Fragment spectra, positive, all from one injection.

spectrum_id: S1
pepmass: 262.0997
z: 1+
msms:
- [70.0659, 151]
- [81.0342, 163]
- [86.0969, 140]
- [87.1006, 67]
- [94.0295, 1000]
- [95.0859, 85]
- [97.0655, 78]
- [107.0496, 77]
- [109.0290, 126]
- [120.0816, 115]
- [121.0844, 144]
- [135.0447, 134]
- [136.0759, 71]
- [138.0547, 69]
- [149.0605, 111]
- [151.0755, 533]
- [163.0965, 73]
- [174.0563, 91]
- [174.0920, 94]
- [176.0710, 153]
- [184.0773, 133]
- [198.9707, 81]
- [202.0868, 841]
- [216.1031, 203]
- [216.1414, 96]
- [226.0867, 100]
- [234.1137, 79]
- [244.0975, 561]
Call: By mass alone: 136.0759 C8H10NO+, 120.0816 C8H10N+, 107.0496 C7H7O+, 97.0655 C6H9O+, 95.0859 C7H11+, 94.0295 C5H4NO+, 81.0342 C5H5O+, 70.0659 C4H8N+. Often a marker: 70.0659 (proline immonium); isomers are possible. Formula: undetermined. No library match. Elutes at 11.9 min.

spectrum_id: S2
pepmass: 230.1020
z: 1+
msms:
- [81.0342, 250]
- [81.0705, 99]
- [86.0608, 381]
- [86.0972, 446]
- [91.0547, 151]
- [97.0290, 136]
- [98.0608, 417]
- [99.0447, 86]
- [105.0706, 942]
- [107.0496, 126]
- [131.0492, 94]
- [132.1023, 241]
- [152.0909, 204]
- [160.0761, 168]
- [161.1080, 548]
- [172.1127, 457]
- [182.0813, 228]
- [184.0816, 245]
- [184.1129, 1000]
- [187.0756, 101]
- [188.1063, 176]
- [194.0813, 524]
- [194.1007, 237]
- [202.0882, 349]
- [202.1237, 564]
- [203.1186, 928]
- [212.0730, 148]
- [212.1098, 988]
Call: Composition C10H16NO5+; not identified further. This scan alone may not settle the call. Elutes at 11.8 min.

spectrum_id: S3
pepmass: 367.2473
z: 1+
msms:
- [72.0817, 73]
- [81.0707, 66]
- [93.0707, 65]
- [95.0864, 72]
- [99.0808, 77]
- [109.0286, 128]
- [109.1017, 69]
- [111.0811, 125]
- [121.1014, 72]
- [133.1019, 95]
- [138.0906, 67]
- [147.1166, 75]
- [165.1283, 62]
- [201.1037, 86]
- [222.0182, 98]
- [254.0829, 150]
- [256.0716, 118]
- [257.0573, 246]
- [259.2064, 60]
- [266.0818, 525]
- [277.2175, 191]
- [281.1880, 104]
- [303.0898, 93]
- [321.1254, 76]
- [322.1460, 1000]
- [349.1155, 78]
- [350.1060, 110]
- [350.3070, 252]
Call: Tentative composition C21H35O5+. This scan alone may not settle the call. Some main peaks are unassigned, so the spectrum may be mixed. Elutes at 11.9 min.

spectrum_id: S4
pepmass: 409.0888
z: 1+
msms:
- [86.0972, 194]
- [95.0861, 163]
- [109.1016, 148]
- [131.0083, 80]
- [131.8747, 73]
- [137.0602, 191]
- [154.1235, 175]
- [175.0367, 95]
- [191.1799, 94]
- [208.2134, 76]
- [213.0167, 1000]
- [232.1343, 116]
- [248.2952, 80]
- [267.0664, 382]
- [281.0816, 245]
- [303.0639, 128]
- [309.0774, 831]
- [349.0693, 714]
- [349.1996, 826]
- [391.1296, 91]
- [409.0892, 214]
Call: Mass differences fit C2H4O2 to 349.0693. By mass alone: 154.1235 C9H16NO+, 109.1016 C8H13+, 95.0861 C7H11+, 86.0972 C5H12N+. Often a marker: 86.0972 (leucine or isoleucine immonium); isomers are possible. Formula: undetermined. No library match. Elutes at 11.9 min.

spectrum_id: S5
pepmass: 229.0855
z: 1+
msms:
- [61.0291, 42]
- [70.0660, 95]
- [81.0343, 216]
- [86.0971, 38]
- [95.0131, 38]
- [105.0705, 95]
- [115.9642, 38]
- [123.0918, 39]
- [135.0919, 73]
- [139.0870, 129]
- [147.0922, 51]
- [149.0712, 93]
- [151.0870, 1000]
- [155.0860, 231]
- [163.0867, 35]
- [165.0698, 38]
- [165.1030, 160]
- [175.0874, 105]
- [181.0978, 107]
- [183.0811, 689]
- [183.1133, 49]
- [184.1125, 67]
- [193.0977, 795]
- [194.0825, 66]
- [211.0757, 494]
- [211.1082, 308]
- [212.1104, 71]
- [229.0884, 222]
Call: Tentative composition C14H13O3+. Elutes at 11.9 min.

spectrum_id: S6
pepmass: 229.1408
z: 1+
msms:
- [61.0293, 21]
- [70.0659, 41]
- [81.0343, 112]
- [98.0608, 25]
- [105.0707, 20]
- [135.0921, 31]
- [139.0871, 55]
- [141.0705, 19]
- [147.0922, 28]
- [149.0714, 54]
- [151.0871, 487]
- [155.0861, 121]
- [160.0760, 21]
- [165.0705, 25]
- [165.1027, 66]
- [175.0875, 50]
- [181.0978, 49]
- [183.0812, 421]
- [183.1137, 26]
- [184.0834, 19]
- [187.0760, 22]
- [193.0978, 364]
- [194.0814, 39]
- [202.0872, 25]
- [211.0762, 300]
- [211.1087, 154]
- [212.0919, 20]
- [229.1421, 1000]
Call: By mass alone: 135.0921 C8H11N2+. Formula: undetermined. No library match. Elutes at 11.8 min.

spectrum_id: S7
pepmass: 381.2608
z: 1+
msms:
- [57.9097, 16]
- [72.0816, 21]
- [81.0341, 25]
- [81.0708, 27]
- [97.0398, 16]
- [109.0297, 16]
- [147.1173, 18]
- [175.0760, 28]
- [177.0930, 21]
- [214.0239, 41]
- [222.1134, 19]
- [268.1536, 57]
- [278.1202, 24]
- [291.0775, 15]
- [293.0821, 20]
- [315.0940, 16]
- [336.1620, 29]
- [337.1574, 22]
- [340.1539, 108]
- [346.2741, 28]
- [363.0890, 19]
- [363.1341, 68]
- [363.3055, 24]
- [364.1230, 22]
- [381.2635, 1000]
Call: Tentative composition C20H38NaO5+. Another ion of the same compound would help confirm this. Elutes at 11.9 min.

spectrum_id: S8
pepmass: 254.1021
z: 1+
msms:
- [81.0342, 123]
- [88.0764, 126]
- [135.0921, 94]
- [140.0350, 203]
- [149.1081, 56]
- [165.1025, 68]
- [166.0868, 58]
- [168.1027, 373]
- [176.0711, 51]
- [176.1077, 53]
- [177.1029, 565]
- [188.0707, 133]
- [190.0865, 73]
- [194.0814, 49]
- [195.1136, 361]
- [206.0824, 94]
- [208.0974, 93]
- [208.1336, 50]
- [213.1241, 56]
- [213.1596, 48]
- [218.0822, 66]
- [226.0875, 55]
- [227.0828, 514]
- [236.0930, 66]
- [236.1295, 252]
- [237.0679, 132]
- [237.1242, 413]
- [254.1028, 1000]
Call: Tentative composition C12H16NO5+. Another ion of the same compound would help confirm this. Elutes at 11.8 min.

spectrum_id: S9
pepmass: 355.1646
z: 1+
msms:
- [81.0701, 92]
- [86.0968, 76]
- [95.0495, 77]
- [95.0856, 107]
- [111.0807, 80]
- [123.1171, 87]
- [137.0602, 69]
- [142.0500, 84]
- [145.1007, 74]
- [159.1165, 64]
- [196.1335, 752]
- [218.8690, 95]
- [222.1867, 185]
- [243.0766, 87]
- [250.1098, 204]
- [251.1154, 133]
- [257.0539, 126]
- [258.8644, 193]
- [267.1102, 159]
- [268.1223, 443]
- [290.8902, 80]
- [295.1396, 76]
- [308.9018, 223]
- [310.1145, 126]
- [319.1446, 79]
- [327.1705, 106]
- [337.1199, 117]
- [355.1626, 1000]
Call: Mass differences fit CO to 327.1705, 2 H2O to 319.1446. Ranked ion formulas (unconfirmed): C20H23N2O4+ (score 0.54, explains 39%). The first would be C20H22N2O4 as [M+H]+. Under C20H23N2O4+: fragment formulas: 319.1446 C20H19N2O2+, 243.0766 C13H11N2O3+, 196.1335 C11H18NO2+, 142.0500 C6H8NO3+, 137.0602 C8H9O2+, 123.1171 C9H15+, 111.0807 C7H11O+, 95.0856 C7H11+, 95.0495 C6H7O+, 86.0968 C5H12N+, 81.0701 C6H9+. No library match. Elutes at 11.9 min.

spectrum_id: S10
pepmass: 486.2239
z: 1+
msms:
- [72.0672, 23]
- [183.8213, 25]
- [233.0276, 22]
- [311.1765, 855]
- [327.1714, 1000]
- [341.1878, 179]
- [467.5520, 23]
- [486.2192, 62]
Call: Ranked ion formulas (unconfirmed): C25H32N3O7+ (score 0.11, explains 84%). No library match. Elutes at 11.8 min.

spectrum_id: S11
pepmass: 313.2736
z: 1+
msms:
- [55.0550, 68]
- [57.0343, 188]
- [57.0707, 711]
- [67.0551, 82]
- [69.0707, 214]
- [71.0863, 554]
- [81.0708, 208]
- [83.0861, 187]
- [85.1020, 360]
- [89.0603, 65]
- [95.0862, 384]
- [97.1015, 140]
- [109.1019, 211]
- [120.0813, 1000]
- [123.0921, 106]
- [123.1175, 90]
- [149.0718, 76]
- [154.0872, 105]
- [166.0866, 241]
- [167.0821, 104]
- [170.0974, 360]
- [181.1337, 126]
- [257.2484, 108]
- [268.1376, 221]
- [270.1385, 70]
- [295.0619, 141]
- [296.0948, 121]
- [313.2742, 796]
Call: By mass alone: 123.1175 C9H15+, 109.1019 C8H13+, 97.1015 C7H13+, 95.0862 C7H11+, 89.0603 C4H9O2+, 85.1020 C6H13+, 83.0861 C6H11+, 71.0863 C5H11+, 69.0707 C5H9+, 67.0551 C5H7+, 55.0550 C4H7+. Formula: undetermined. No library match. Elutes at 11.8 min.

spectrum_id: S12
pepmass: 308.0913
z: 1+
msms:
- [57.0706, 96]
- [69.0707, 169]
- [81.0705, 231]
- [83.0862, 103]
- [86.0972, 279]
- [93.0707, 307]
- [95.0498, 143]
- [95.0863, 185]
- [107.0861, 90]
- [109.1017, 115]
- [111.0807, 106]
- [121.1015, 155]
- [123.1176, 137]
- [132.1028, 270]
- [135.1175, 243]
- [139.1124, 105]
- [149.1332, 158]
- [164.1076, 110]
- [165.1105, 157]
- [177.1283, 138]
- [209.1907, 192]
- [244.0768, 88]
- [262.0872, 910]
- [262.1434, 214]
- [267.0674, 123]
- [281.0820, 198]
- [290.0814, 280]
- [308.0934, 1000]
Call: Mass differences fit H2O to 290.0814, HCN to 281.0820, CH2O2 to 262.0872. By mass alone: 164.1076 C10H14NO+, 139.1124 C9H15O+, 132.1028 C6H14NO2+, 123.1176 C9H15+, 121.1015 C9H13+, 111.0807 C7H11O+, 109.1017 C8H13+, 107.0861 C8H11+, 95.0863 C7H11+, 95.0498 C6H7O+, 93.0707 C7H9+, 86.0972 C5H12N+, 83.0862 C6H11+, 81.0705 C6H9+, 69.0707 C5H9+, 57.0706 C4H9+. Often a marker: 86.0972 (leucine or isoleucine immonium); isomers are possible. Ranked ion formulas (unconfirmed): C10H18N3O6S+ (score 0.32, explains 74%). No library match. Elutes at 11.8 min.

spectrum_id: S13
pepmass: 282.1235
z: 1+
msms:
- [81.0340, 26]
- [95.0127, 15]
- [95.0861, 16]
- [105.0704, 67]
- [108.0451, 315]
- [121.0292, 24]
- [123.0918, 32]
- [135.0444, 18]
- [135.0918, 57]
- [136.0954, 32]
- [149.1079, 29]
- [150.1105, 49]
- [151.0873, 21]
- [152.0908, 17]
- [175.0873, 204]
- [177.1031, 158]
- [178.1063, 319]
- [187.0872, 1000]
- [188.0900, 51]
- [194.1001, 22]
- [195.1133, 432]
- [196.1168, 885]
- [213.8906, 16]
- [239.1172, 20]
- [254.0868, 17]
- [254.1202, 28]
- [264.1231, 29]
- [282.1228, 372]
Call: Tentative composition C16H16N3O2+. Elutes at 11.8 min.
Assigned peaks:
  105.0704 C8H9+ (loss of C8H7N3O2)
  108.0451 C6H6NO+ (loss of C10H10N2O)
  135.0918 C8H11N2+ (loss of C8H5NO2)
  175.0873 C10H11N2O+ (loss of C6H5NO)
  177.1031 C10H13N2O+ (loss of C6H3NO)
  187.0872 C11H11N2O+ (loss of C5H5NO)
  282.1228 precursor

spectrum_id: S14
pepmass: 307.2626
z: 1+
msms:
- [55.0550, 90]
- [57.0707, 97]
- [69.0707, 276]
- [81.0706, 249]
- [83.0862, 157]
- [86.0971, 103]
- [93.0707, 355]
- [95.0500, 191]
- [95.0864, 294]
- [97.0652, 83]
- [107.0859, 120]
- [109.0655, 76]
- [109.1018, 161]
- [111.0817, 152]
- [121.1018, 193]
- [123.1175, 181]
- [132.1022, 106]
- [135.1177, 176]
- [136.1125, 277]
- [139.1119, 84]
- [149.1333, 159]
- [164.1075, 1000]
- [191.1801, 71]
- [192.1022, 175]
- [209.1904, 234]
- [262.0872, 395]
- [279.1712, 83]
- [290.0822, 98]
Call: By mass alone: 149.1333 C11H17+, 135.1177 C10H15+, 123.1175 C9H15+, 121.1018 C9H13+, 109.1018 C8H13+, 109.0655 C7H9O+, 107.0859 C8H11+, 97.0652 C6H9O+, 95.0864 C7H11+, 95.0500 C6H7O+, 93.0707 C7H9+, 86.0971 C5H12N+, 83.0862 C6H11+, 81.0706 C6H9+, 69.0707 C5H9+. Formula: undetermined. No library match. Elutes at 11.9 min.

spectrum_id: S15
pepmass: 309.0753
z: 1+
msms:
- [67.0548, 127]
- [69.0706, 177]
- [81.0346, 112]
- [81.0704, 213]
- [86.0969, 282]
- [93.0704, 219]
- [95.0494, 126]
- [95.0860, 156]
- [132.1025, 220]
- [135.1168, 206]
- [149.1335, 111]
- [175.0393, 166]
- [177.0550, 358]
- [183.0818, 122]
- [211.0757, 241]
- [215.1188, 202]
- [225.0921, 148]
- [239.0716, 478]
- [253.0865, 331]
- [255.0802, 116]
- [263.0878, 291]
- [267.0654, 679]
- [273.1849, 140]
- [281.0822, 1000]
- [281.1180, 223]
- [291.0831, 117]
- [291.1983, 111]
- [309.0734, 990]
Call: Mass differences fit CO to 281.0822, C2H2O to 267.0654. By mass alone: 132.1025 C6H14NO2+, 95.0860 C7H11+, 95.0494 C6H7O+, 93.0704 C7H9+, 86.0969 C5H12N+, 81.0704 C6H9+, 69.0706 C5H9+, 67.0548 C5H7+. Often a marker: 86.0969 (leucine or isoleucine immonium); isomers are possible. Formula: undetermined. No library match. Elutes at 11.9 min.

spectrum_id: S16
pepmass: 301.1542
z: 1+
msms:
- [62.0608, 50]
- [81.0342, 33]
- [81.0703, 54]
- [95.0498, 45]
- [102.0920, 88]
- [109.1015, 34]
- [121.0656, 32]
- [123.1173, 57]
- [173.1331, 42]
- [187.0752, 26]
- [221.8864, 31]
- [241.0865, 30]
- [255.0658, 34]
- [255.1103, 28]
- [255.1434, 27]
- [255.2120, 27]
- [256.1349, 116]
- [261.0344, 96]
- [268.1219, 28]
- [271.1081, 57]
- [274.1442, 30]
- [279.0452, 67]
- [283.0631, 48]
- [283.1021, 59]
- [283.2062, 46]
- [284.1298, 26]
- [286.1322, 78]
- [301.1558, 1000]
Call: Tentative composition C17H21N2O3+. Elutes at 11.9 min.
Ranked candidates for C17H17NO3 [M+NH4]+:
  Morphinone, CN1CCC23c4c5ccc(O)c4OC2C(=O)C=CC3C1C5 (0.15)
  not listed (0.85)
Assigned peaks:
  62.0608 C2H8NO+
  81.0342 C5H5O+
  81.0703 C6H9+
  95.0498 C6H7O+
  102.0920 C5H12NO+ (loss of C12H9NO2)
  109.1015 C8H13+ (loss of C9H8N2O3)
  121.0656 C8H9O+ (loss of C9H12N2O2)
  123.1173 C9H15+ (loss of C8H6N2O3)
  173.1331 C13H17+ (loss of C4H4N2O3)
  241.0865 C15H13O3+ (loss of C2H8N2)
  256.1349 C16H18NO2+ (loss of CH3NO)
  268.1219 C16H16N2O2+•
  271.1081 C15H15N2O3+ (loss of C2H6)
  274.1442 C16H20NO3+ (loss of HCN)
  284.1298 C17H18NO3+ (loss of NH3)
  286.1322 C16H18N2O3+•
  301.1558 precursor

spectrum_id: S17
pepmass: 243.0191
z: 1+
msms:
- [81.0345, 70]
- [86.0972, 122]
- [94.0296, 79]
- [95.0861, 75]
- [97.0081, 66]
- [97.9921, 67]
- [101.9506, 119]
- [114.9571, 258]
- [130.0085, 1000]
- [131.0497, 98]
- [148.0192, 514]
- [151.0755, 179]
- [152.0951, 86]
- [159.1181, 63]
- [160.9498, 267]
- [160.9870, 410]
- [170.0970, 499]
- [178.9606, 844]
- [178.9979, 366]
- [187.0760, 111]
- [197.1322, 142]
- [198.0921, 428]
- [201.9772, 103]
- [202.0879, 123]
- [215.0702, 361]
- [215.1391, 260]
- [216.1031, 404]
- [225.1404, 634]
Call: By mass alone: 94.0296 C5H4NO+. Formula: undetermined. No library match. Elutes at 11.8 min.

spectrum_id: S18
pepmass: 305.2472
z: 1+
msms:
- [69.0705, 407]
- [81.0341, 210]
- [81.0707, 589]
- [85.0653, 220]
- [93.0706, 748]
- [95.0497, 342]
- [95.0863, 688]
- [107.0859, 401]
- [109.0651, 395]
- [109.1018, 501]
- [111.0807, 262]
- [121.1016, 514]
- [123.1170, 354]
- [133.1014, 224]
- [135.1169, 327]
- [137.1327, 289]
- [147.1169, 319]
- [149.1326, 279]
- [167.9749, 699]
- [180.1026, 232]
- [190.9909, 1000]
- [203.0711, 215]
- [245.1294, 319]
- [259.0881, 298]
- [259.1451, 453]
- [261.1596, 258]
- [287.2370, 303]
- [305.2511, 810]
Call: Mass differences fit H2O to 287.2370. By mass alone: 149.1326 C11H17+, 137.1327 C10H17+, 133.1014 C10H13+, 123.1170 C9H15+, 121.1016 C9H13+, 111.0807 C7H11O+, 109.1018 C8H13+, 109.0651 C7H9O+, 107.0859 C8H11+, 95.0863 C7H11+, 95.0497 C6H7O+, 93.0706 C7H9+, 85.0653 C5H9O+, 81.0707 C6H9+, 81.0341 C5H5O+, 69.0705 C5H9+. Formula: undetermined. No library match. Elutes at 11.9 min.

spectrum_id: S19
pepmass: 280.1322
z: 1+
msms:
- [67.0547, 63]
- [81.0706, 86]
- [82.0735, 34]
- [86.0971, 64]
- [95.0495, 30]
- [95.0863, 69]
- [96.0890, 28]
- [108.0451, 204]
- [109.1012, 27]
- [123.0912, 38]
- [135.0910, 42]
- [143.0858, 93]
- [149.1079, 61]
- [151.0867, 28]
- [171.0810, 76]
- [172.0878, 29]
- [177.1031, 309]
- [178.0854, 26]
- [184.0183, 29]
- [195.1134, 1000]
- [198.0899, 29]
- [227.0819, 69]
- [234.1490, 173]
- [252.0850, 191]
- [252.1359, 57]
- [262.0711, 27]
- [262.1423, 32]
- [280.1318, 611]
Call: By mass alone: 149.1079 C9H13N2+, 143.0858 C11H11+, 108.0451 C6H6NO+, 95.0863 C7H11+, 86.0971 C5H12N+, 81.0706 C6H9+, 67.0547 C5H7+. Ranked ion formulas (unconfirmed): C10H22N3O4S+ (score 0.28, explains 58%). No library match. Elutes at 11.9 min.

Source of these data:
Source given for the study: cereal vinegar sediment (food)
MS platform: Q Exactive HF-X
This injection: method: positive mode, HSS T3, Q Exactive HF-X; extract: 80% methanol; material: cereal vinegar sediment
Study: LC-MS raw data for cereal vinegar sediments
Keywords: cereal vinegar sediment, LC-MS
